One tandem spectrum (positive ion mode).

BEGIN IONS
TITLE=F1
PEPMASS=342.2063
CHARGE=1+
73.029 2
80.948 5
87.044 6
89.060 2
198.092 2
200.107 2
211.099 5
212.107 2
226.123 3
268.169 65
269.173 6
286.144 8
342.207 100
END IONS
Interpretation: Best ion formula, uncertain: C21H28NO3+. Confidence 0.75. It comes off at 5.2 min.
Peak formulas, by exact mass: m/z 342.207 precursor; m/z 286.144 C17H20NO3+ (loss of C4H8); m/z 268.169 C18H22NO+ (loss of C3H6O2); m/z 226.123 C15H16NO+ (loss of C6H12O2); m/z 87.044 C4H7O2+

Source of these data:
Source given for the study: environmental samples
MS platform: Q Exactive
Preparation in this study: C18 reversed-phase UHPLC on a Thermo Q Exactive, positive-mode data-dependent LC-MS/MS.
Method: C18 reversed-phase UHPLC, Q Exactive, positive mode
Title: EMP 500 Metabolomics
Tags: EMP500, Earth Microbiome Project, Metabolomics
